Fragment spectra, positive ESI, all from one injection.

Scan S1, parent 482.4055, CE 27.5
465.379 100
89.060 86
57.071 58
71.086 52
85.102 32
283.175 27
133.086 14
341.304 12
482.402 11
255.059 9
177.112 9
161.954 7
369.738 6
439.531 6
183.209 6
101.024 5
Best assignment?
Tentative composition C25H56NO7+. This spectrum alone may not be enough to confirm it.
Fragment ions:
  57.071: C4H9+
  71.086: C5H11+
  85.102: C6H13+
  101.024: C4H5O3+
  283.175: C12H27O7+
  465.379: C25H53O7+ (NH3 lost)
  482.402: precursor
Ranked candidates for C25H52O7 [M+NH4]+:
  CCCCCCCCCCCCCOCCOCCOCCOCCOCCOCCO: 0.24
  something else: 0.76

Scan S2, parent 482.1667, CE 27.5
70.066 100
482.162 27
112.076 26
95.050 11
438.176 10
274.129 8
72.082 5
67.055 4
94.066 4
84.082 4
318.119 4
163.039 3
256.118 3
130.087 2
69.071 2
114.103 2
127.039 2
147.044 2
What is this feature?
Fragments with one fitting formula: 112.076 C6H10NO+, 95.050 C6H7O+. No confident formula. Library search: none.

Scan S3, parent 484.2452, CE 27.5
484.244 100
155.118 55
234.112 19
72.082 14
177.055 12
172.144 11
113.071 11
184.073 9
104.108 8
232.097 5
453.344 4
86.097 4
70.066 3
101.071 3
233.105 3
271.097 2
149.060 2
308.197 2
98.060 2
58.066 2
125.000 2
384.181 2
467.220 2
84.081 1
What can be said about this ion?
Fragments with one fitting formula: 172.144 C8H18N3O+, 155.118 C8H15N2O+, 113.071 C5H9N2O+, 104.108 C5H14NO+, 101.071 C4H9N2O+, 86.097 C5H12N+. Tentative formulas, best first: C26H34N3O6+ (80% of fragment height). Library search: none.

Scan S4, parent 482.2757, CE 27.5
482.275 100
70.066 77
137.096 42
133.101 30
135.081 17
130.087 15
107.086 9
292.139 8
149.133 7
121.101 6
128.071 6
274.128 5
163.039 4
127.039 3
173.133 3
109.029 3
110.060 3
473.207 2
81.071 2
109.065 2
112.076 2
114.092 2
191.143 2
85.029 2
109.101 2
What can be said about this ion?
Tentative composition C25H40NO8+.
Fragment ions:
  70.066: C4H8N+
  107.086: C8H11+
  121.101: C9H13+
  127.039: C6H7O3+
  128.071: C6H10NO2+
  130.087: C6H12NO2+
  133.101: C10H13+
  135.081: C9H11O+
  137.096: C9H13O+
  149.133: C11H17+
  163.039: C9H7O3+
  292.139: C12H22NO7+
  482.275: precursor

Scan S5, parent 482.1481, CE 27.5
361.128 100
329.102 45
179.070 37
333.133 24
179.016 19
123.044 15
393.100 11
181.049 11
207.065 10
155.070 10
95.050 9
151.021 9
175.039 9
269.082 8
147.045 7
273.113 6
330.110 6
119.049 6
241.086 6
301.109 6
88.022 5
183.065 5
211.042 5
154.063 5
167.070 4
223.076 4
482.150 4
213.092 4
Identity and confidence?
Tentative formulas, best first: C22H28NO9S+ (100% of fragment height). If C22H28NO9S+: fragment formulas: 393.100 C19H21O7S+, 361.128 C19H21O7+, 333.133 C18H21O6+, 329.102 C18H17O6+, 301.109 C17H17O5+, 273.113 C16H17O4+, 269.082 C16H13O4+, 241.086 C15H13O3+, 223.076 C15H11O2+, 211.042 C10H11O3S+, 207.065 C11H11O4+, 183.065 C9H11O4+, 181.049 C9H9O4+, 179.070 C10H11O3+, 179.016 C9H7O2S+, 175.039 C10H7O3+, 167.070 C9H11O3+, 155.070 C8H11O3+, 151.021 C8H7OS+, 147.045 C9H7O2+, 123.044 C7H7O2+, 119.049 C8H7O+, 95.050 C6H7O+, 88.022 C3H6NS+. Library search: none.

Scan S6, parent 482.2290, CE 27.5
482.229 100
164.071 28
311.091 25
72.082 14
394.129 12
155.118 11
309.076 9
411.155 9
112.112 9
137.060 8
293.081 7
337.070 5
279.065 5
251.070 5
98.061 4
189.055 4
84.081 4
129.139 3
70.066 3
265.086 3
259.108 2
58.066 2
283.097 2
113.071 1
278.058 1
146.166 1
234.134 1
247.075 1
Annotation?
Fragments with one fitting formula: 155.118 C8H15N2O+, 129.139 C7H17N2+, 113.071 C5H9N2O+, 112.112 C7H14N+, 98.061 C5H8NO+, 84.081 C5H10N+. No confident formula. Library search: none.

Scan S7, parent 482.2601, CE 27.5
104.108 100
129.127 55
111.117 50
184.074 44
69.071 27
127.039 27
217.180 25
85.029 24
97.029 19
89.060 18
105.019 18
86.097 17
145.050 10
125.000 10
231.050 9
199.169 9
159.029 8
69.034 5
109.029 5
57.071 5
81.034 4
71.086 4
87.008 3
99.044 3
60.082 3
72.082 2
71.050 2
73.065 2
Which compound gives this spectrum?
Tentative formulas, best first: C21H40NO11+ (71% of fragment height). If C21H40NO11+: main product ions: 231.050 C9H11O7+, 217.180 C12H25O3+, 199.169 C12H23O2+, 159.029 C6H7O5+, 145.050 C6H9O4+, 129.127 C8H17O+, 127.039 C6H7O3+, 111.117 C8H15+, 109.029 C6H5O2+, 105.019 C3H5O4+, 97.029 C5H5O2+, 89.060 C4H9O2+, 85.029 C4H5O2+, 81.034 C5H5O+, 69.071 C5H9+, 69.034 C4H5O+, 57.071 C4H9+. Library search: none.

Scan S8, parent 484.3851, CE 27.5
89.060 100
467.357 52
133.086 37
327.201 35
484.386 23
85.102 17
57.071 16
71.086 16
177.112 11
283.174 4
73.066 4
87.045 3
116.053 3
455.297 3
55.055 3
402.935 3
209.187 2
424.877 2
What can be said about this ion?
[M+NH4]+ of C24H50O8; a weak lead is CCCCCCCCCCOCCOCCOCCOCCOCCOCCOCCO or something close to it.
Fragment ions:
  57.071: C4H9+
  71.086: C5H11+
  85.102: C6H13+
  89.060: C4H9O2+
  133.086: C6H13O3+
  177.112: C8H17O4+
  467.357: C24H51O8+ (NH3 lost)
  484.386: precursor
Ranked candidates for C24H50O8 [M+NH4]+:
  CCCCCCCCCCOCCOCCOCCOCCOCCOCCOCCO: 0.65
  something else: 0.35

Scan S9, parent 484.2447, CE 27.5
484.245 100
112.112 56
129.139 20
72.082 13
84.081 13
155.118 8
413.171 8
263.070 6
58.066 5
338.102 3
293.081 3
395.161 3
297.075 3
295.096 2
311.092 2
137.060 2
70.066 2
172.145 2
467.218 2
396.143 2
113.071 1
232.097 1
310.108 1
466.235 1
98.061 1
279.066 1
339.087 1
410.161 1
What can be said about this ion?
C26H34N3O6+; most likely C26H33N3O6 as [M+H]+. No structure assigned.
Fragment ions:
  58.066: C3H8N+
  72.082: C4H10N+
  84.081: C5H10N+
  112.112: C7H14N+
  129.139: C7H17N2+
  155.118: C8H15N2O+
  263.070: C17H11O3+
  293.081: C18H13O4+
  297.075: C17H13O5+
  338.102: C19H16NO5+
  395.161: C22H23N2O5+ (C4H11NO lost)
  413.171: C22H25N2O6+ (C4H9N lost)
  484.245: precursor

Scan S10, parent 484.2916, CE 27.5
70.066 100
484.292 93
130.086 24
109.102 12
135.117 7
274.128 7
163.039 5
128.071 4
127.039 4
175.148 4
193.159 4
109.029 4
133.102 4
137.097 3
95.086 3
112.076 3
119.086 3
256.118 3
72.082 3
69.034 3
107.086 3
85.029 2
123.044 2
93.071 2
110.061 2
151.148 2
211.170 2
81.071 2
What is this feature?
Tentative composition C25H42NO8+.
Fragment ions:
  70.066: C4H8N+
  109.102: C8H13+
  127.039: C6H7O3+
  128.071: C6H10NO2+
  130.086: C6H12NO2+
  135.117: C10H15+
  163.039: C9H7O3+
  175.148: C13H19+
  274.128: C12H20NO6+
  484.292: precursor

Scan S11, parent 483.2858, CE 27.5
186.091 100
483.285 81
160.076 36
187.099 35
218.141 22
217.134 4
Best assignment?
Tentative composition C28H39N2O5+.
Fragment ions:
  160.076: C10H10NO+
  186.091: C12H12NO+
  187.099: C12H13NO+•
  218.141: C13H18N2O+•
  483.285: precursor

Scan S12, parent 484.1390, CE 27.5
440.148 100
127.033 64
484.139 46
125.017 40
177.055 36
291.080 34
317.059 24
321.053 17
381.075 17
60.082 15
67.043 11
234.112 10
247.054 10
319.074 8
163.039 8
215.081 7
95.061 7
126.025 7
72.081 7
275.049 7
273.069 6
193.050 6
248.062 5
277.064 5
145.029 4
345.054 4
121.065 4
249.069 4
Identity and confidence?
Fragments with one fitting formula: 95.061 C5H7N2+, 72.081 C4H10N+. Tentative formulas, best first: C20H26N3O9S+ (88% of fragment height). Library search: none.

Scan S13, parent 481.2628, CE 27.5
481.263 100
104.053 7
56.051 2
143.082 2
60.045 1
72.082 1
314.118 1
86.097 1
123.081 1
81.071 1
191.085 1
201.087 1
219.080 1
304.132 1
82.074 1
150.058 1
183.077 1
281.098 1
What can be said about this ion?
Fragments with one fitting formula: 143.082 C6H11N2O2+, 123.081 C8H11O+, 86.097 C5H12N+, 81.071 C6H9+. No confident formula. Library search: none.

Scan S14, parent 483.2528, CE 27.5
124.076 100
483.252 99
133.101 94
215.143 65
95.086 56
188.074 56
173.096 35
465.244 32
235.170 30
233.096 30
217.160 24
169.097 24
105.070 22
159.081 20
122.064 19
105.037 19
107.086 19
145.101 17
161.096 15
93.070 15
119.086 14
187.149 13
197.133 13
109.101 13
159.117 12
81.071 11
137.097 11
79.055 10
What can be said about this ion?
Neutral losses: H2O to 465.244. Fragments with one fitting formula: 169.097 C8H13N2O2+, 159.117 C12H15+, 145.101 C11H13+, 137.097 C9H13O+, 133.101 C10H13+, 124.076 C7H10NO+, 119.086 C9H11+, 109.101 C8H13+, 107.086 C8H11+, 105.070 C8H9+, 95.086 C7H11+, 93.070 C7H9+. Tentative formulas, best first: C24H39N2O6S+ (100% of fragment height). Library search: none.

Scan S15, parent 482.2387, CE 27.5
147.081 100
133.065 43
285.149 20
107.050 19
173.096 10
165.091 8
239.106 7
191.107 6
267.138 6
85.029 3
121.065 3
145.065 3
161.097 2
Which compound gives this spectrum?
Tentative formulas, best first: C24H36NO9+ (95% of fragment height). Top candidate: [M+NH4]+ of C24H32O9. If C24H36NO9+: peaks explained: 285.149 C18H21O3+, 239.106 C16H15O2+, 191.107 C12H15O2+, 173.096 C12H13O+, 165.091 C10H13O2+, 147.081 C10H11O+, 133.065 C9H9O+, 107.050 C7H7O+. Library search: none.

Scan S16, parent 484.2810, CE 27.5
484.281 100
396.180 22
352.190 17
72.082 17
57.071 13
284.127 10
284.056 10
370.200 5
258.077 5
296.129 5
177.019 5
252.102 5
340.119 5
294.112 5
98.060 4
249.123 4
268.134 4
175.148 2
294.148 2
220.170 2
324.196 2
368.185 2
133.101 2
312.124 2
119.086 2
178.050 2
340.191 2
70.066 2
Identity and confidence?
Fragments with one fitting formula: 133.101 C10H13+, 119.086 C9H11+, 98.060 C5H8NO+, 70.066 C4H8N+. No confident formula. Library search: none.

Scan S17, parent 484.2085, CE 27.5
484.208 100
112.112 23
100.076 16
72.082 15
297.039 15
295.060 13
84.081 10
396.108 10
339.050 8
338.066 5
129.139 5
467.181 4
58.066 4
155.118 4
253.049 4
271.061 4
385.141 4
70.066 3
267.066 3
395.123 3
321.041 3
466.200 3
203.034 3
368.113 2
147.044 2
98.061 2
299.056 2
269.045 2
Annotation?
C25H30N3O7+; most likely C25H29N3O7 as [M+H]+. No structure assigned.
Fragment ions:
  58.066: C3H8N+
  70.066: C4H8N+
  72.082: C4H10N+
  84.081: C5H10N+
  98.061: C5H8NO+
  100.076: C5H10NO+
  112.112: C7H14N+
  129.139: C7H17N2+
  147.044: C9H7O2+
  155.118: C8H15N2O+
  203.034: C11H7O4+
  253.049: C13H7N3O3+•
  267.066: C16H11O4+
  269.045: C15H9O5+
  271.061: C15H11O5+
  295.060: C17H11O5+
  297.039: C16H9O6+
  299.056: C16H11O6+
  338.066: C18H12NO6+
  339.050: C18H11O7+
  368.113: C20H18NO6+
  385.141: C20H21N2O6+ (C5H9NO lost)
  395.123: C21H19N2O6+ (C4H11NO lost)
  396.108: C21H18NO7+ (C4H12N2 lost)
  466.200: C25H28N3O6+ (H2O lost)
  467.181: C25H27N2O7+ (NH3 lost)
  484.208: precursor
Ranked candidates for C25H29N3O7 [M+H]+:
  NCCCCNCCCNC(=O)C=Cc1c(O)cc(O)c2c(=O)cc(-c3ccc(O)c(O)c3)oc12 (in silico): 0.05
  NCCCCNCCCNC(=O)C=Cc1c(O)cc2oc(-c3ccc(O)c(O)c3)cc(=O)c2c1O (in silico): 0.04
  Cc1cc(C(=O)NCCCNCCCCN)c(C=O)c2c1OC(=O)c1c(C)cc(O)c(C=O)c1O2 (in silico): 0.03
  something else: 0.88

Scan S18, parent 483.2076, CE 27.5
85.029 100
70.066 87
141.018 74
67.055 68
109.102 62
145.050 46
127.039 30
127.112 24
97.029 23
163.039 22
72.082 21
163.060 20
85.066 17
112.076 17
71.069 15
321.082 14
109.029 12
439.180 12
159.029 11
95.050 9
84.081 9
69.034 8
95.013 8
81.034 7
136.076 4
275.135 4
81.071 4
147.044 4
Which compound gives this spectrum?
Fragments with one fitting formula: 159.029 C6H7O5+, 141.018 C6H5O4+, 127.112 C8H15O+, 127.039 C6H7O3+, 112.076 C6H10NO+, 109.102 C8H13+, 109.029 C6H5O2+, 97.029 C5H5O2+, 95.050 C6H7O+, 95.013 C5H3O2+, 85.066 C5H9O+, 85.029 C4H5O2+, 84.081 C5H10N+. No confident formula. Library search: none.

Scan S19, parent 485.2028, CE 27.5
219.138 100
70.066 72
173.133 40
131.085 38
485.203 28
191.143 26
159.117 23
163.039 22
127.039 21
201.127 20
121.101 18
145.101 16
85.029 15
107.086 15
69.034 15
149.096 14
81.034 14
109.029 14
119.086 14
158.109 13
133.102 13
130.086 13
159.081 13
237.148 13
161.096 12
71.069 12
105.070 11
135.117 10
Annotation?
Neutral losses: C12H20O10 to 161.096. Fragments with one fitting formula: 173.133 C13H17+, 159.117 C12H15+, 149.096 C10H13O+, 145.101 C11H13+, 135.117 C10H15+, 133.102 C10H13+, 131.085 C10H11+, 130.086 C6H12NO2+, 127.039 C6H7O3+, 121.101 C9H13+, 119.086 C9H11+, 109.029 C6H5O2+, 107.086 C8H11+, 105.070 C8H9+, 85.029 C4H5O2+. No confident formula. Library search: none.

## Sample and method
Species named by the depositors: Selaginella moellendorffii
MS platform: Q Exactive
Data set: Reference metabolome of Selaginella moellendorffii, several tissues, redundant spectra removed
